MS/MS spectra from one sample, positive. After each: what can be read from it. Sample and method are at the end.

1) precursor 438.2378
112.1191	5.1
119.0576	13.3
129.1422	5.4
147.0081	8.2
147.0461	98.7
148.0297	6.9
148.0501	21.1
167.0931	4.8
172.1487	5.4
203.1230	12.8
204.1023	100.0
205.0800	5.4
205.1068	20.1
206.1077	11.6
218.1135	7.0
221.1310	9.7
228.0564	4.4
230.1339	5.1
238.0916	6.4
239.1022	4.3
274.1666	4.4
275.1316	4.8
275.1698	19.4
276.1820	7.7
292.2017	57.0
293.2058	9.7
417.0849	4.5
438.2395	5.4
Best ion formula, uncertain: C25H32N3O4+. A better scan would help confirm this. Eluted at 192 s.

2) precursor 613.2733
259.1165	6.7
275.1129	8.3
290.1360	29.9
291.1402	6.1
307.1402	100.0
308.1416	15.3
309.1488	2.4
Ion C28H37N8O8+, likely [2M+H]+ of C14H18N4O4; structure open. Likely class: Phenol ethers. This ion alone may not settle the call. (p = 0.86). Eluted at 162 s.

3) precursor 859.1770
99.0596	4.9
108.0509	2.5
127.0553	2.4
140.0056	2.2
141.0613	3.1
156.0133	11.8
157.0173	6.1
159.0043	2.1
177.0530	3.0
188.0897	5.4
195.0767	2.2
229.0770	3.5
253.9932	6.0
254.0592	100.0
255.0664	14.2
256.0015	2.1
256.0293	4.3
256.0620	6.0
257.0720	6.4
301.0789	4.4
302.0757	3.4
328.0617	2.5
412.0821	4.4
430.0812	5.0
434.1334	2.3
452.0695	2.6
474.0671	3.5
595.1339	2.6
Tentatively Cc1cc(N(C2OC(C(=O)O)C(O)C(O)C2O)S(=O)(=O)c2ccc(N)cc2)no1 (C16H19N3O9S, [2M+H]+). This ion alone may not settle the call. (p = 0.57). Eluted at 159 s.
Peak formulas, by exact mass: m/z 156.0133 C2H6NO7+

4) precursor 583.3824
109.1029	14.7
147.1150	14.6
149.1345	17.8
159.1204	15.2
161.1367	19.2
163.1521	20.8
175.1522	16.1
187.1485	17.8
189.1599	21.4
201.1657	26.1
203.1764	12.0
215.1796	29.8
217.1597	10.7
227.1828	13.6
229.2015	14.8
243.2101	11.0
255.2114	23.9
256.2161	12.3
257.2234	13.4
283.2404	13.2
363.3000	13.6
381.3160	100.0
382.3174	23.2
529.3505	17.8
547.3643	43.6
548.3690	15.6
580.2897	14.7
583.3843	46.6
Best ion formula, uncertain: C36H55O4S+. (p = 0.52). Eluted at 345 s.
Peak formulas, by exact mass: m/z 583.3843 precursor | m/z 547.3643 C36H51O2S+ | m/z 529.3505 C36H49OS+ | m/z 381.3160 C27H41O+ | m/z 255.2114 C19H27+ | m/z 243.2101 C18H27+ | m/z 227.1828 C14H27S+ | m/z 217.1597 C15H21O+ | m/z 215.1796 C16H23+ | m/z 201.1657 C15H21+ | m/z 187.1485 C14H19+ | m/z 175.1522 C10H23S+ | m/z 161.1367 C9H21S+ | m/z 159.1204 C9H19S+

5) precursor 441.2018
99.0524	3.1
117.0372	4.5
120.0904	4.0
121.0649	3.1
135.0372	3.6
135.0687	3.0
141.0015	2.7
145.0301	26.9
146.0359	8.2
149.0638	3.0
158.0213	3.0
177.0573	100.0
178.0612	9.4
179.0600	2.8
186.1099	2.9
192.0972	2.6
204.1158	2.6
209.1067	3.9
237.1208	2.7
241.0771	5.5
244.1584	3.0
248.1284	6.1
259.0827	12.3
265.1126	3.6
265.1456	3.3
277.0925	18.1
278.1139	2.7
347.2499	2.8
Likely Diferuloyl putrescine, COc1cc(C=CC(=O)NCCCCNC(=O)C=Cc2ccc(O)c(OC)c2)ccc1O (C24H28N2O6, [M+H]+). Likely class: Cinnamic acids and derivatives. (p = 0.79). Eluted at 229 s.
Structure candidates for C24H28N2O6 [M+H]+, most likely first: Diferuloyl putrescine, COc1cc(C=CC(=O)NCCCCNC(=O)C=Cc2ccc(O)c(OC)c2)ccc1O, p=79% | not listed, p=21%
Peak formulas, by exact mass: m/z 259.0827 C14H13NO4+• | m/z 248.1284 C14H18NO3+ from *CCCCNC(=O)C=Cc1ccc(O)c(OC)c1 | m/z 241.0771 C17H9N2+ | m/z 177.0573 C13H7N+•

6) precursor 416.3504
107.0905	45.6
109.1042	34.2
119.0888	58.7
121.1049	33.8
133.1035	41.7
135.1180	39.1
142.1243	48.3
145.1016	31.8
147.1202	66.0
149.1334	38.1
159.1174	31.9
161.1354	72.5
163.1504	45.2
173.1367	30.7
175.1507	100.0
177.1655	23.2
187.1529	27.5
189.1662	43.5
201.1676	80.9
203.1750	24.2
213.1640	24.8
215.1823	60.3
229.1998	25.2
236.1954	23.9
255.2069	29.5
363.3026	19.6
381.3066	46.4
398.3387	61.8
Best ion formula, uncertain: C27H46NO2+. A better scan would help confirm this. Much of the strong signal is not assigned to this ion. Eluted at 353 s.

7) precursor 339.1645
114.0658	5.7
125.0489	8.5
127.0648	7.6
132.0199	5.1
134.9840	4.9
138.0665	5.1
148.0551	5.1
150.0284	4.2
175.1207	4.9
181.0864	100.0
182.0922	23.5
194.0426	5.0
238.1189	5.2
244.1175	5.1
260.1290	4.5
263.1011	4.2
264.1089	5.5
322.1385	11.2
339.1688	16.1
Best ion formula, uncertain: C15H23N4O5+. (p = 0.58). Eluted at 152 s.
Peak formulas, by exact mass: m/z 339.1688 precursor | m/z 322.1385 C15H20N3O5+ | m/z 244.1175 C11H18NO5+ | m/z 238.1189 C11H16N3O3+ | m/z 181.0864 C10H13O3+ | m/z 138.0665 C6H8N3O+ | m/z 114.0658 C4H8N3O+

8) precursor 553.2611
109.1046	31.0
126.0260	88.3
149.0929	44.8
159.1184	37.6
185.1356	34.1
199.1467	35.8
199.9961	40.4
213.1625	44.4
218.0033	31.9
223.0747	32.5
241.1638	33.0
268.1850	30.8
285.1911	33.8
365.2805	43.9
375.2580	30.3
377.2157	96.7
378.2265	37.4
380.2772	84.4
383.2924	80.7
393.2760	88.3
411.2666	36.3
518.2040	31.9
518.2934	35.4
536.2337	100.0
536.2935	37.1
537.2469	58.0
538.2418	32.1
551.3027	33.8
Losses from the precursor: NH3 to 536.2337. By mass alone: 159.1184 C12H15+. Eluted at 261 s.

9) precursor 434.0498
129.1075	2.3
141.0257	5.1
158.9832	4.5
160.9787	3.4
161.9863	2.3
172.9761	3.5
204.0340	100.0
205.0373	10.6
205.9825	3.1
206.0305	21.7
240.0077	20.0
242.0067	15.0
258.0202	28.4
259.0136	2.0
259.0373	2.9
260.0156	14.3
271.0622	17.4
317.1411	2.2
Losses from the precursor: C6H8O6 to 258.0202. Candidate ion formulas, none certain: C14H16N3O11S+ (93% of fragment height). Eluted at 206 s.

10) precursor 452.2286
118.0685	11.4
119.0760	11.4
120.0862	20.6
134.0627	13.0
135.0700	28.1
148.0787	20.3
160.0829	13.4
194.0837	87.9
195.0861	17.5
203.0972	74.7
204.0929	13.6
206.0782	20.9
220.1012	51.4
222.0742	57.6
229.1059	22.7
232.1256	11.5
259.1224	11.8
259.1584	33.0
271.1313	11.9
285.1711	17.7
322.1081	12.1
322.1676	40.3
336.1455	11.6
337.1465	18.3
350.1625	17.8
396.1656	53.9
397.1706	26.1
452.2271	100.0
Losses from the precursor: C4H8 to 396.1656. Eluted at 252 s.

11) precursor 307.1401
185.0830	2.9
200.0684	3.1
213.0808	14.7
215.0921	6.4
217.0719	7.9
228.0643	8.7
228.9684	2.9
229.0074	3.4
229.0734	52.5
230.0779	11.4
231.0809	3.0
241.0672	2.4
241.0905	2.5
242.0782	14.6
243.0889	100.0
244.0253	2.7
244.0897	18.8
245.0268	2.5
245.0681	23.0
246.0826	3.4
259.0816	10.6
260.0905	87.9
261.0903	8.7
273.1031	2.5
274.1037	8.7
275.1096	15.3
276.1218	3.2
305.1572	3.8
Best ion formula, uncertain: C14H19N4O4+. (p = 0.67). Eluted at 109 s.
Peak formulas, by exact mass: m/z 259.0816 C12H11N4O3+ | m/z 245.0681 C11H9N4O3+ | m/z 243.0889 C12H11N4O2+ | m/z 229.0734 C11H9N4O2+ | m/z 217.0719 C10H9N4O2+ | m/z 215.0921 C11H11N4O+

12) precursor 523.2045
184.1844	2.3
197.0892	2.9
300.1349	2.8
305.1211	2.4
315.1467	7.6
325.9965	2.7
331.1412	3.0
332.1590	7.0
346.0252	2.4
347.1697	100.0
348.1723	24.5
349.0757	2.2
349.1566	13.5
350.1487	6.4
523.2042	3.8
Candidate ion formulas, none certain: C26H32N2NaO8+ (88% of fragment height). Eluted at 146 s.

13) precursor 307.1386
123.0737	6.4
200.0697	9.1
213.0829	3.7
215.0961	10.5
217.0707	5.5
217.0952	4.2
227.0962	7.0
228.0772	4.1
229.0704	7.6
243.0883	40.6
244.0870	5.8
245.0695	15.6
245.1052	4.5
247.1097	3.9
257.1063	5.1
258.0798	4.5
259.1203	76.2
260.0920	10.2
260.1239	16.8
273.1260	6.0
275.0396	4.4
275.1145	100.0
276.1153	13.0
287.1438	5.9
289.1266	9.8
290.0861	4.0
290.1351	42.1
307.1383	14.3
Ion C14H19N4O4+, likely [M+H]+ of C14H18N4O4; structure open. Likely class: Phenol ethers. (p = 0.90). Eluted at 147 s.
Structure candidates for C14H18N4O4 [M+H]+, most likely first: COc1cc(Cc2cnc(=N)n(O)c2N)cc(OC)c1OC, p=30% | COc1cc(Cc2cn(O)c(=N)nc2N)cc(OC)c1OC, p=10% | COc1cc(Cc2cnc(N)nc2NO)cc(OC)c1OC, p=5% | COc1cc(OC)c(OC)cc1Cc1cnc(=N)n(O)c1N (in silico), p=5% | COc1ccc(Cc2cnc(=N)n(O)c2N)c(OC)c1OC, p=4% | not listed, p=46%
Peak formulas, by exact mass: m/z 307.1383 precursor | m/z 275.1145 C13H15N4O3+ | m/z 259.1203 C13H15N4O2+ | m/z 245.0695 C13H11NO4+• | m/z 243.0883 C12H11N4O2+ | m/z 228.0772 C12H10N3O2+ | m/z 217.0952 C7H13N4O4+ | m/z 215.0961 C13H13NO2+•

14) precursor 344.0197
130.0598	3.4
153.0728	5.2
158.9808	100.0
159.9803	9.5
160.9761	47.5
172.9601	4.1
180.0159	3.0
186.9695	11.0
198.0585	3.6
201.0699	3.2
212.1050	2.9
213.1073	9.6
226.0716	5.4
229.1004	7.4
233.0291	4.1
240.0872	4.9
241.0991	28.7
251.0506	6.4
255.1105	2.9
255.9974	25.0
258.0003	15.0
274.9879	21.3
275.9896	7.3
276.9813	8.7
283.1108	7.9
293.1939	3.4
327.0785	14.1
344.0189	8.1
Ion C13H12Cl2N3O4+, likely [M+H]+ of C13H11Cl2N3O4; structure open. Much of the strong signal is not assigned to this ion. Eluted at 249 s.

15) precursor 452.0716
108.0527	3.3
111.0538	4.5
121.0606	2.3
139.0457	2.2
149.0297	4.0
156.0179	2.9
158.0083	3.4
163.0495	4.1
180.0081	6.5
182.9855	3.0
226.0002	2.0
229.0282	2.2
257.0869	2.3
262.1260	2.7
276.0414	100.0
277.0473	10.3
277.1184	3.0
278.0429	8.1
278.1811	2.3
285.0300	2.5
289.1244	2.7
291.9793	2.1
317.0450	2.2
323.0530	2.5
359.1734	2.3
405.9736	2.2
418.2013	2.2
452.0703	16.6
Tentatively Cc1cc(N(C2OC(C(=O)O)C(O)C(O)C2O)S(=O)(=O)c2ccc(N)cc2)no1 (C16H19N3O9S, [M+Na]+). (p = 0.69). Eluted at 159 s.
Structure candidates for C16H19N3O9S [M+Na]+, most likely first: Cc1cc(N(C2OC(C(=O)O)C(O)C(O)C2O)S(=O)(=O)c2ccc(N)cc2)no1, p=69% | not listed, p=31%
Peak formulas, by exact mass: m/z 452.0703 precursor | m/z 163.0495 C8H7N2O2+ | m/z 111.0538 C3H8N2NaO+

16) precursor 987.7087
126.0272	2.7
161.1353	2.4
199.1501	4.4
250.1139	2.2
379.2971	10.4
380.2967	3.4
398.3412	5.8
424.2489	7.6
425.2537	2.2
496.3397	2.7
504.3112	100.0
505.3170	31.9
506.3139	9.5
Tentatively the lipid LPC O-17:1 (C25H52NO6P, [2M+H]+). This ion alone may not settle the call. (p = 0.52). Eluted at 352 s.
Peak formulas, by exact mass: m/z 398.3412 C27H44NO+

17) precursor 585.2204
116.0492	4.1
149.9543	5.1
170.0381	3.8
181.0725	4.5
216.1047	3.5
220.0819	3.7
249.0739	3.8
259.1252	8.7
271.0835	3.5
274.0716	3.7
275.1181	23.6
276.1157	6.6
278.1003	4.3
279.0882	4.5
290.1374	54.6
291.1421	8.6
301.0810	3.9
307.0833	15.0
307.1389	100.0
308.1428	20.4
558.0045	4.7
Candidate ion formulas, none certain: C31H34N2NaO8+ (90% of fragment height). Eluted at 161 s.

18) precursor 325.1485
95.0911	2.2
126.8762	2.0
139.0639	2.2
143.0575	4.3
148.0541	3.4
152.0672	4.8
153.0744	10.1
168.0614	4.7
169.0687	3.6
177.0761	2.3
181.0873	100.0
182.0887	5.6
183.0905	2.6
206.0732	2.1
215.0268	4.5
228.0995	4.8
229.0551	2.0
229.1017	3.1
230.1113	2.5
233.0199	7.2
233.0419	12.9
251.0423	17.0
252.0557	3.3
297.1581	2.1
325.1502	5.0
Best ion formula, uncertain: C14H21N4O5+. A better scan would help confirm this. (p = 0.72). Eluted at 146 s.
Peak formulas, by exact mass: m/z 325.1502 precursor | m/z 228.0995 C9H14N3O4+ | m/z 181.0873 C10H13O3+ | m/z 168.0614 C3H10N3O5+ | m/z 152.0672 C3H10N3O4+ | m/z 143.0575 C4H7N4O2+

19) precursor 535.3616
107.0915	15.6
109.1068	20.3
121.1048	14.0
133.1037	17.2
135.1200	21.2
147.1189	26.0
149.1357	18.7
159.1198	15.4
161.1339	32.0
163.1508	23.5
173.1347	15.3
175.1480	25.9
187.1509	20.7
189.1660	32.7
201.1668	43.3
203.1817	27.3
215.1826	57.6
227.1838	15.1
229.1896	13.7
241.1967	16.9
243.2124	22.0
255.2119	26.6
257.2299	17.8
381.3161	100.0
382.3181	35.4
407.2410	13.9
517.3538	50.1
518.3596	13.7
Best ion formula, uncertain: C31H51O7+. Much of the strong signal is not assigned to this ion. Eluted at 360 s.

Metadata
Source given for the study: animalia
MS platform: maXis
Preparation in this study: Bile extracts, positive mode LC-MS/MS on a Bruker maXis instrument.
Material: bile
Method: positive mode LC-MS/MS, maXis
Dataset: Bile Extracts from over 1600 animals Positive mode
Keywords: Bile Acids, Animals, Bile Salts
